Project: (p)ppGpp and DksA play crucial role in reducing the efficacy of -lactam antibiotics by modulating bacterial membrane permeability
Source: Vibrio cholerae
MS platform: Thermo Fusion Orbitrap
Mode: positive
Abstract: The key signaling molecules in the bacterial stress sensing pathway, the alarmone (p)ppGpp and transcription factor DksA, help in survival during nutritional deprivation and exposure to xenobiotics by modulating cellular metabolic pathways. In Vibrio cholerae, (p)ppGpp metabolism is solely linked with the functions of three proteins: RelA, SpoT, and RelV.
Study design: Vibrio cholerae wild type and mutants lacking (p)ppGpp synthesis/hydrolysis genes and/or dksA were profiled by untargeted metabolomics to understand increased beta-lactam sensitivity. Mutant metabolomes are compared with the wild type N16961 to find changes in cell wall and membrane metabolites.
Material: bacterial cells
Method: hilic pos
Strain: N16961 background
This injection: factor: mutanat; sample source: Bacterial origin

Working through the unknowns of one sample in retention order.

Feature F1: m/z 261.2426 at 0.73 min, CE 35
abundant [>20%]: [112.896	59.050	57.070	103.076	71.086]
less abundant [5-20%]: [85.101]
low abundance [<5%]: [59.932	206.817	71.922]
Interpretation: Ion C15H33O3+, likely [M+H]+ of C15H32O3; structure open. Likely class: Organooxygen compounds. Estimated probability 0.96.
Peaks:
  57.070 = C4H9+
  59.050 = C3H7O+
  71.086 = C5H11+
  85.101 = C6H13+
  103.076 = C5H11O2+
Chance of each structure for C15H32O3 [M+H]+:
  45% 1-[2-(2-methoxyethoxy)ethoxy]decane, CCCCCCCCCCOCCOCCOC
  55% not listed

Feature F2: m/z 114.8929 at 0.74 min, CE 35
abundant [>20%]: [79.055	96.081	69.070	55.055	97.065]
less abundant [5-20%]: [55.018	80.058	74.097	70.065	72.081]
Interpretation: No formula scored well. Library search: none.

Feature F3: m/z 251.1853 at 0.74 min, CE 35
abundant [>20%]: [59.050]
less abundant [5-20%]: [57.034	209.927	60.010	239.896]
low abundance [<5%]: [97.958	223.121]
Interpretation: Tentatively Tetrapropylene glycol, CC(O)COC(C)COC(C)COC(C)CO (C12H26O5, [M+H]+). Likely class: Organooxygen compounds. Estimated probability 0.65.
Peaks:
  57.034 = C3H5O+
  59.050 = C3H7O+
Chance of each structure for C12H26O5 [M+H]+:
  65% Tetrapropylene glycol, CC(O)COC(C)COC(C)COC(C)CO
  5% CC(O)COC(C)COCC(C)OCC(C)O
  30% not listed

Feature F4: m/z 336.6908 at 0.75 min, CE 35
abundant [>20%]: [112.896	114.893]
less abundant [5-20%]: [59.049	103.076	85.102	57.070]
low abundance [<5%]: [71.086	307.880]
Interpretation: Reads as inorganic or metal-containing ion. Estimated probability 0.80.

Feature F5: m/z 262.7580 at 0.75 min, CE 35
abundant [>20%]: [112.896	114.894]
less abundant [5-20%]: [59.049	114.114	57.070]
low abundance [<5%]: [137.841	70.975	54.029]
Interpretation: No formula scored well. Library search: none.

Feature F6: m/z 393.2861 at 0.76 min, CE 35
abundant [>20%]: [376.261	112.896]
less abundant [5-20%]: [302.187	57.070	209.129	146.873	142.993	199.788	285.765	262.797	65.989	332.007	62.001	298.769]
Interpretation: Best ion formula, uncertain: C21H37N4O3+. This scan alone may not settle the call. Estimated probability 0.85.
Peaks:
  57.070 = C4H9+
  209.129 = C11H17N2O2+
  376.261 = C21H34N3O3+ (loss of NH3)

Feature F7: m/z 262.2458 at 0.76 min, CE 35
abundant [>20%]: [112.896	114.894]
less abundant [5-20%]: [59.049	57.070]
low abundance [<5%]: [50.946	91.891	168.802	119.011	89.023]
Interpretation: Ion formula C15H33O3+; adduct and structure open. What was isolated is the M+1 isotope of that ion. The spectrum may be mixed.

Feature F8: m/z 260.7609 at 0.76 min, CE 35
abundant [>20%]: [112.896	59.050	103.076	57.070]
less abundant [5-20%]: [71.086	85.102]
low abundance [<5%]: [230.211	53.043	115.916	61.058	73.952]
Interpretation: No formula scored well. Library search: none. The spectrum may be mixed.

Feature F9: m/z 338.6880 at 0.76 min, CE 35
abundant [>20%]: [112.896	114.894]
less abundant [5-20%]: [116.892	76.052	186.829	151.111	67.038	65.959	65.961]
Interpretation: Reads as inorganic or metal-containing ion. This scan alone may not settle the call. Estimated probability 0.78.

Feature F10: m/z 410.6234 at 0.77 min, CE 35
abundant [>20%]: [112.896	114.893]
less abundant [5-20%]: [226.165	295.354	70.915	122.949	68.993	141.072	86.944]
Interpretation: Reads as inorganic or metal-containing ion. Estimated probability 0.65.

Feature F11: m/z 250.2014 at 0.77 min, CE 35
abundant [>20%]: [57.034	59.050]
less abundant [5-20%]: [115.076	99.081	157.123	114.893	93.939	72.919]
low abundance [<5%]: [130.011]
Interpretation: Best ion formula, uncertain: C12H28NO4+. Estimated probability 0.67.
Peaks:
  57.034 = C3H5O+
  59.050 = C3H7O+
  99.081 = C6H11O+
  115.076 = C6H11O2+
  157.123 = C9H17O2+ (loss of C3H11NO2)
Chance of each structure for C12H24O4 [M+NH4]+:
  31% C=CCOCC(C)OCC(C)OCC(C)O
  5% 2-[2-(2-prop-2-enoxypropoxy)propoxy]propan-1-ol, C=CCOC(C)COC(C)COC(C)CO
  64% not listed

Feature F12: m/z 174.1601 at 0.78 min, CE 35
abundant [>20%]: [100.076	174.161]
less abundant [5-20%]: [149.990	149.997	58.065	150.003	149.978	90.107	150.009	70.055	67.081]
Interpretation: Ion C8H20N3O+, likely [M+H]+ of C8H19N3O; structure open. Likely class: Carboxylic acids and derivatives. Estimated probability 0.87.
Peaks:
  58.065 = C3H8N+
  100.076 = C5H10NO+ (loss of C3H10N2)
  174.161 = C8H20N3O+ (precursor)
Chance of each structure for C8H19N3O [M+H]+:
  17% N-[3-(3-aminopropylamino)propyl]acetamide, CC(=O)NCCCNCCCN
  83% not listed

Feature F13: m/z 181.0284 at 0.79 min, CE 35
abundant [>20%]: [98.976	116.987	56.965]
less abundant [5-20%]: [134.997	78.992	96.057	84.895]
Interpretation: Reads as inorganic or metal-containing ion. Estimated probability 0.80.

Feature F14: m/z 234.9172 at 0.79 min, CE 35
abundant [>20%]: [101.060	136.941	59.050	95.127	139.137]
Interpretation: Neutral losses: H3PO4 to 136.941. No formula scored well. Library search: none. The spectrum may be mixed.

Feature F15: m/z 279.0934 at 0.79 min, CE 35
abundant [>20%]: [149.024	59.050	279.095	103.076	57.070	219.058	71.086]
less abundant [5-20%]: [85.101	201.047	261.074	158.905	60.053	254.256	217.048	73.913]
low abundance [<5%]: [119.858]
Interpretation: Best ion formula, uncertain: C18H16OP+. The spectrum may be mixed.

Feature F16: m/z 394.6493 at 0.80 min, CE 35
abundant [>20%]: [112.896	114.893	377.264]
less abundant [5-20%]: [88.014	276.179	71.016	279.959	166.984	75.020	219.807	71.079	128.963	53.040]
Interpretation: Reads as inorganic or metal-containing ion. This scan alone may not settle the call. Estimated probability 0.78.

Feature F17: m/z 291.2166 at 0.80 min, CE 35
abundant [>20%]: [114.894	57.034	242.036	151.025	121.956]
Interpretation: Best ion formula, uncertain: C15H31O5+. Some main peaks are unassigned, so the spectrum may be mixed.

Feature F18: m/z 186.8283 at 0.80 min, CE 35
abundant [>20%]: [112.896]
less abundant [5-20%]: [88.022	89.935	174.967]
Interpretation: Reads as inorganic or metal-containing ion. Estimated probability 0.65.

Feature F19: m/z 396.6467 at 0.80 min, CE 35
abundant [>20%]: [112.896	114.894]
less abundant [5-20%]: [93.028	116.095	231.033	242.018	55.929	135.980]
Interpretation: Reads as inorganic or metal-containing ion. Estimated probability 0.65.

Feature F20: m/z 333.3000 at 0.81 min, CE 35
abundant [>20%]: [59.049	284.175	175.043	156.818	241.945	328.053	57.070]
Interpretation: Best ion formula, uncertain: C19H41O4+. This scan alone may not settle the call. Some main peaks are unassigned, so the spectrum may be mixed.

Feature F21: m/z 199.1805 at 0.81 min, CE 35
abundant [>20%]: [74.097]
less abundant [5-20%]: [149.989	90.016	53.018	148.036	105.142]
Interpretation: Best ion formula, uncertain: C11H23N2O+. Estimated probability 0.65.
Peaks:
  74.097 = C4H12N+
Chance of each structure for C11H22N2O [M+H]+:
  11% 1-butyl-3-cyclohexylurea, CCCCNC(=O)NC1CCCCC1
  89% not listed

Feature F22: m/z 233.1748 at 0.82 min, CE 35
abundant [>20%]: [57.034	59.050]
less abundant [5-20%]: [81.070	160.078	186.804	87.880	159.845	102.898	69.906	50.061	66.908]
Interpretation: Ion formula C12H25O4+; adduct and structure open. This scan alone may not settle the call. Estimated probability 0.96.
Peaks:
  57.034 = C3H5O+
  59.050 = C3H7O+
  81.070 = C6H9+
